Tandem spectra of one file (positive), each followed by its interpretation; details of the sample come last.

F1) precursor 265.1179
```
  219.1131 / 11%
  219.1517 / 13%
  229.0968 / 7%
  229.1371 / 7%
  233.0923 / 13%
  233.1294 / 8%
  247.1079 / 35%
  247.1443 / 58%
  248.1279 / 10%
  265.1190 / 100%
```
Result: The ion is C13H17N2O4+. Retention 3.5 min.

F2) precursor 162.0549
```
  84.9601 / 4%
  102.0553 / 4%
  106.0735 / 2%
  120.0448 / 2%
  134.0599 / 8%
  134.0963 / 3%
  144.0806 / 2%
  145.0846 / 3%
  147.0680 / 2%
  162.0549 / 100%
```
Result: Likely formula C9H7NO2 ([M+H]+, ion C9H8NO2+). Retention 3.5 min.

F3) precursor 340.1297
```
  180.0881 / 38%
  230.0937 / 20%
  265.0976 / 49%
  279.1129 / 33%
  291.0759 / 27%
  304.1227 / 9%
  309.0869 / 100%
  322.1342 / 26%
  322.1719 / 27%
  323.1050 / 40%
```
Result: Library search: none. Formula: undetermined. Losses from the precursor: CH5N to 309.0869, C2H5NO2 to 265.0976. Retention 3.5 min.

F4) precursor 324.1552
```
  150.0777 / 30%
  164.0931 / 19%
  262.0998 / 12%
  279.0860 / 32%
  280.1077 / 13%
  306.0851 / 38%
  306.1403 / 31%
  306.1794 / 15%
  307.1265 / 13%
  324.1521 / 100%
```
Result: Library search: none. Formula: undetermined. Fragments with one fitting formula: 164.0931 C7H10N5+, 150.0777 C6H8N5+. Retention 3.6 min.

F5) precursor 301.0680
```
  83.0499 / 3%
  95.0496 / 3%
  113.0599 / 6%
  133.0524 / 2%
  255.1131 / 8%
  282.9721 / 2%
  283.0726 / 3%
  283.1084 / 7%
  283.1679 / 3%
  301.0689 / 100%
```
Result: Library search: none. Formula: undetermined. Fragments with one fitting formula: 113.0599 C6H9O2+, 95.0496 C6H7O+. Retention 3.8 min.

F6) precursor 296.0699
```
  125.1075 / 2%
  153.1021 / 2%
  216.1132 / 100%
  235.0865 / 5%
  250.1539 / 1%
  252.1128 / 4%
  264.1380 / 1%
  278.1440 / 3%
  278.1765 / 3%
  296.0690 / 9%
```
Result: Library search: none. Ranked ion formulas (unconfirmed): C12H14N3O4S+ (score 0.84, explains 52%). The first would be C12H13N3O4S as [M+H]+. Losses from the precursor: SO3 to 216.1132. Retention 3.8 min.

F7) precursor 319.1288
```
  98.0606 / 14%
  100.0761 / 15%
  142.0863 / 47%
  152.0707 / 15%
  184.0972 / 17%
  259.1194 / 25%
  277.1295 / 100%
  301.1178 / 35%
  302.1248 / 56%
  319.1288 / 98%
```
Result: Tentative composition C16H19N2O5+. Retention 3.8 min.

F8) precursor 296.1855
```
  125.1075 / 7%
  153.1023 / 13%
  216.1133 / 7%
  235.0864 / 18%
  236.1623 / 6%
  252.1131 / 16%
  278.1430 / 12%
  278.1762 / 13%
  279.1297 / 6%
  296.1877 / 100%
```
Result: The ion is C16H26NO4+. Retention 3.9 min.

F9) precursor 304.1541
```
  251.1297 / 3%
  258.1496 / 3% (C16H20NO2+ loss of CH2O2)
  259.1083 / 4%
  260.1664 / 2%
  269.1031 / 3%
  269.1376 / 2%
  286.1124 / 5%
  286.1460 / 4%
  287.1044 / 2%
  304.1556 / 100% (precursor)
```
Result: Tentative composition C17H22NO4+. Retention 4.0 min.
Candidates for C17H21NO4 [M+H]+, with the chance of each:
  12% Hydromorphinol, CN1CCC23c4c5ccc(O)c4OC2C(O)CCC3(O)C1C5
  88% something else

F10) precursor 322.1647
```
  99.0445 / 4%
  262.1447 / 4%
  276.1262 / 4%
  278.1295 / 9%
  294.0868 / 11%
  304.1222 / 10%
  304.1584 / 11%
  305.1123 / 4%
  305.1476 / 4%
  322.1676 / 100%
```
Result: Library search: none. Formula: undetermined. Losses from the precursor: C2H4O2 to 262.1447. Fragments with one fitting formula: 99.0445 C5H7O2+. Retention 4.0 min.

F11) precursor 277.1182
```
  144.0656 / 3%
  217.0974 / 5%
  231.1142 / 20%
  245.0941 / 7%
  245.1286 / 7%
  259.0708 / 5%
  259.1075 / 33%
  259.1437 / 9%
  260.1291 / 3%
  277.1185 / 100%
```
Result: Likely formula C14H16N2O4 ([M+H]+, ion C14H17N2O4+). Retention 4.0 min.

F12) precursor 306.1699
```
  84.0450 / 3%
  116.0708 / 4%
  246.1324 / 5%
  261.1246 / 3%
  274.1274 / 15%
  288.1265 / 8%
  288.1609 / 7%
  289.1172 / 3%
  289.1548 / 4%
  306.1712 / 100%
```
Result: Tentative composition C17H24NO4+. Retention 4.0 min.

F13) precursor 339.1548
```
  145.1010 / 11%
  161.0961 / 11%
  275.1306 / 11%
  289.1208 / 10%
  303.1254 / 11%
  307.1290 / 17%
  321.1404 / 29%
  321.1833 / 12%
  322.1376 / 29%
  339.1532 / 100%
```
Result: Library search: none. Formula: undetermined. Losses from the precursor: CH4O to 307.1290. Retention 4.0 min.

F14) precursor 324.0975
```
  234.1022 / 19% (C15H12N3+ loss of C2H2O4)
  263.0807 / 9%
  280.1077 / 13% (C16H14N3O2+ loss of CO2)
  288.1253 / 5%
  289.1082 / 5%
  306.0884 / 40% (C17H12N3O3+ loss of H2O)
  306.1374 / 13%
  306.1725 / 14%
  307.1250 / 7%
  324.0983 / 100% (precursor)
```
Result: Likely formula C17H13N3O4 ([M+H]+, ion C17H14N3O4+). Retention 4.0 min.

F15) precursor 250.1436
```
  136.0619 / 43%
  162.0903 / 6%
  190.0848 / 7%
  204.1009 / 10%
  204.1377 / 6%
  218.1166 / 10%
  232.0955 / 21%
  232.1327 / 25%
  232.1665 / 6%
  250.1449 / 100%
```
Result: The ion is C14H20NO3+. Retention 4.1 min.

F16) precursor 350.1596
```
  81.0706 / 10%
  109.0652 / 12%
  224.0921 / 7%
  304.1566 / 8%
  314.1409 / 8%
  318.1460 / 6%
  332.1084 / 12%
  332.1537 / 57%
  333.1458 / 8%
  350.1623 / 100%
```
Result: The ion is C18H24NO6+. Retention 4.1 min.

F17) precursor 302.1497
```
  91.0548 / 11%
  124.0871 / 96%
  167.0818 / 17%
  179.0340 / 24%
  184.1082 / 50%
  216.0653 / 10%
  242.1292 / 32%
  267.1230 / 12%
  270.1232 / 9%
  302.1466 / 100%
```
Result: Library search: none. Ranked ion formulas (unconfirmed): C16H20N3O3+ (score 0.88, explains 72%). The first would be C16H19N3O3 as [M+H]+. If C16H20N3O3+: fragments: 270.1232 C15H16N3O2+, 242.1292 C14H16N3O+, 216.0653 C12H10NO3+, 184.1082 C8H14N3O2+, 167.0818 C8H11N2O2+, 124.0871 C6H10N3+, 91.0548 C7H7+. Losses from the precursor: C2H4O2 to 242.1292. Retention 4.2 min.

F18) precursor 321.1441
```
  215.1050 / 10%
  257.1187 / 9%
  261.1198 / 9%
  271.1080 / 10% (C15H15N2O3+ loss of CH6O2)
  275.1330 / 9%
  289.1188 / 21% (C15H17N2O4+ loss of CH4O)
  289.1548 / 14%
  303.1314 / 28%
  303.1659 / 14%
  321.1431 / 100% (precursor)
```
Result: Tentative composition C16H21N2O5+. Retention 4.6 min.
Candidates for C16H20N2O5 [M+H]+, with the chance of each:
  18% COCCNC(=O)c1onc(-c2ccc(OC)cc2)c1C(C)O
  8% COCCNC(=O)c1c(-c2ccc(OC)cc2)noc1C(C)O
  74% something else

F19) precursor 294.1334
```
  100.0761 / 5% (C5H10NO+)
  178.0857 / 4% (C10H12NO2+)
  190.0860 / 11% (C11H12NO2+)
  216.1016 / 6% (C13H14NO2+ loss of C2H6O3)
  223.0867 / 10%
  234.1124 / 100% (C13H16NO3+ loss of C2H4O2)
  267.0764 / 28%
  276.1245 / 7%
  276.1609 / 7%
  294.1336 / 64% (precursor)
```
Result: Likely formula C15H19NO5 ([M+H]+, ion C15H20NO5+). Retention 5.1 min.

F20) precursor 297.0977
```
  191.1066 / 5%
  210.0530 / 5%
  212.0690 / 7%
  219.1013 / 4%
  233.1171 / 5%
  251.0928 / 6% (C14H11N4O+ loss of CH2O2)
  253.1082 / 14% (C14H13N4O+ loss of CO2)
  279.0878 / 100% (C15H11N4O2+ loss of H2O)
  279.1200 / 6%
  297.0979 / 78% (precursor)
```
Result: Tentatively 4-Carboxynevirapine, O=C1Nc2c(C(=O)O)ccnc2N(C2CC2)c2ncccc21 (C15H12N4O3, [M+H]+). Retention 5.4 min.
Candidates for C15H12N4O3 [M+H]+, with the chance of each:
  57% 4-Carboxynevirapine, O=C1Nc2c(C(=O)O)ccnc2N(C2CC2)c2ncccc21
  43% something else

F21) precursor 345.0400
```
  125.0155 / 8% (C7H6Cl+)
  151.0728 / 10%
  153.0102 / 9% (C8H6ClO+)
  158.9763 / 5% (C7H5Cl2+)
  172.9920 / 4% (C8H7Cl2+)
  188.9868 / 28% (C8H7Cl2O+)
  203.0371 / 7% (C11H8ClN2+)
  299.0349 / 15% (C13H13Cl2N2O2+ loss of CH2O2)
  327.1277 / 4%
  345.0405 / 100% (precursor)
```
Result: Tentatively O=C(O)C(O)COC(Cn1ccnc1)c1ccc(Cl)cc1Cl or a related isomer (C14H14Cl2N2O4, [M+H]+). Retention 5.4 min.

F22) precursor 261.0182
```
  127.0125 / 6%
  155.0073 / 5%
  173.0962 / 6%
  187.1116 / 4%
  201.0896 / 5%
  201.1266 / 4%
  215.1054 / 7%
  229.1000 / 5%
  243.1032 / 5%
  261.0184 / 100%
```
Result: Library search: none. Formula: undetermined. Retention 5.5 min.

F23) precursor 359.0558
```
  103.0394 / 13% (C4H7O3+)
  158.9763 / 7% (C7H5Cl2+)
  172.9921 / 3% (C8H7Cl2+)
  176.0261 / 6% (C10H7ClN+)
  184.9920 / 3% (C9H7Cl2+)
  188.9868 / 6% (C8H7Cl2O+)
  203.0033 / 6% (C9H9Cl2O+)
  203.0369 / 20% (C11H8ClN2+)
  239.0137 / 8% (C11H9Cl2N2+)
  359.0560 / 100% (precursor)
```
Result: Likely formula C15H16Cl2N2O4 ([M+H]+, ion C15H17Cl2N2O4+). Retention 6.1 min.

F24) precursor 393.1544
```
  123.0806 / 32%
  311.1646 / 32%
  315.1234 / 34% (C18H19O5+ loss of C2H6O3)
  329.1754 / 37%
  347.1488 / 42% (C19H23O6+ loss of CH2O2)
  357.1707 / 41%
  361.1351 / 51%
  375.1443 / 45% (C20H23O7+ loss of H2O)
  375.1824 / 63%
  393.1539 / 100% (precursor)
```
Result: Tentative composition C20H25O8+. Retention 6.2 min.

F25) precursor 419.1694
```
  107.0859 / 26% (C8H11+)
  133.1013 / 25%
  135.0805 / 29%
  173.0961 / 25%
  355.1924 / 29%
  373.1611 / 29%
  383.1873 / 26%
  401.1487 / 30%
  401.2027 / 44%
  419.1683 / 100% (precursor)
```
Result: Tentative composition C22H27O8+. Retention 6.8 min.

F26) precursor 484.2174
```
  109.0653 / 38% (C7H9O+)
  165.0915 / 34% (C10H13O2+)
  343.1545 / 33% (C20H23O5+)
  389.1573 / 45%
  403.1730 / 52%
  421.1899 / 54%
  431.1573 / 45%
  431.2086 / 43%
  449.1784 / 100%
  467.1968 / 52%
```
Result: Likely formula C23H30O10 ([M+NH4]+, ion C23H34NO10+). Retention 6.8 min.

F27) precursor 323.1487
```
  161.0960 / 55%
  203.1066 / 62% (C13H15O2+)
  217.1223 / 66% (C14H17O2+)
  245.1174 / 85% (C15H17O3+ loss of C2H6O3)
  259.1333 / 52% (C16H19O3+ loss of CH2O2 + H2O)
  263.1281 / 63% (C15H19O4+ loss of C2H4O2)
  277.1437 / 54% (C16H21O4+ loss of CH2O2)
  305.1385 / 83% (C17H21O5+ loss of H2O)
  305.1745 / 68%
  323.1479 / 100% (precursor)
```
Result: Likely formula C17H22O6 ([M+H]+, ion C17H23O6+). Retention 6.9 min.

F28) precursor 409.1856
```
  95.0860 / 50% (C7H11+)
  107.0857 / 56% (C8H11+)
  109.0651 / 59% (C7H9O+)
  119.0859 / 52% (C9H11+)
  123.0808 / 56%
  135.0805 / 51%
  331.1543 / 57% (C19H23O5+ loss of C2H6O3)
  345.1705 / 56% (C20H25O5+ loss of CH2O2 + H2O)
  391.1733 / 79%
  409.1838 / 100% (precursor)
```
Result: Likely formula C21H28O8 ([M+H]+, ion C21H29O8+). Retention 6.9 min.

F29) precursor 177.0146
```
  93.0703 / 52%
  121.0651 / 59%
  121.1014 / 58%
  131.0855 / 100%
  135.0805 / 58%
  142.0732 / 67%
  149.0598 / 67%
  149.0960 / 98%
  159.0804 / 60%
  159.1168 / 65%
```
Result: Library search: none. Formula: undetermined. Retention 7.3 min.

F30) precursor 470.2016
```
  107.0858 / 58% (C8H11+)
  347.1489 / 50% (C19H23O6+)
  375.1827 / 66%
  389.1539 / 58%
  403.1791 / 62%
  407.1629 / 55%
  417.1946 / 65%
  421.1867 / 59%
  435.1622 / 100%
  435.2139 / 71%
```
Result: Tentative composition C22H32NO10+. Retention 7.4 min.

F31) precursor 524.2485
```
  107.0858 / 50% (C8H11+)
  109.0652 / 42% (C7H9O+)
  119.0858 / 42% (C9H11+)
  133.1011 / 39%
  135.0806 / 45%
  429.1907 / 42% (C24H29O7+ loss of C2H9NO3)
  443.2044 / 58%
  471.1921 / 59%
  489.2094 / 100%
  507.2249 / 49%
```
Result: Likely formula C26H34O10 ([M+NH4]+, ion C26H38NO10+). Retention 7.5 min.

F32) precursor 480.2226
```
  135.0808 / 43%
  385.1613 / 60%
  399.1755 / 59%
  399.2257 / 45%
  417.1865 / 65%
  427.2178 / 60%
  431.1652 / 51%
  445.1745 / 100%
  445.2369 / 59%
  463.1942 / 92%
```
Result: Likely formula C24H30O9 ([M+NH4]+, ion C24H34NO9+). Retention 7.7 min.

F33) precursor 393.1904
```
  107.0858 / 43% (C8H11+)
  119.0857 / 40% (C9H11+)
  145.1013 / 43%
  255.1382 / 47% (C17H19O2+)
  315.1588 / 56% (C19H23O4+ loss of C2H6O3)
  333.1699 / 41% (C19H25O5+ loss of C2H4O2)
  343.1535 / 42% (C20H23O5+ loss of CH6O2)
  361.1640 / 54% (C20H25O6+ loss of CH4O)
  375.1758 / 49%
  393.1891 / 100% (precursor)
```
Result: Likely formula C21H28O7 ([M+H]+, ion C21H29O7+). Retention 8.3 min.

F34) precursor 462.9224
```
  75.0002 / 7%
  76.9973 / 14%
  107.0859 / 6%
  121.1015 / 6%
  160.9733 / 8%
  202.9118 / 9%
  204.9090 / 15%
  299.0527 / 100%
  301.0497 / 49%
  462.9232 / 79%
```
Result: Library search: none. Formula: undetermined. Fragments with one fitting formula: 107.0859 C8H11+. Retention 8.4 min.

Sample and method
Source given for the study: environmental samples
MS platform: Q Exactive
Preparation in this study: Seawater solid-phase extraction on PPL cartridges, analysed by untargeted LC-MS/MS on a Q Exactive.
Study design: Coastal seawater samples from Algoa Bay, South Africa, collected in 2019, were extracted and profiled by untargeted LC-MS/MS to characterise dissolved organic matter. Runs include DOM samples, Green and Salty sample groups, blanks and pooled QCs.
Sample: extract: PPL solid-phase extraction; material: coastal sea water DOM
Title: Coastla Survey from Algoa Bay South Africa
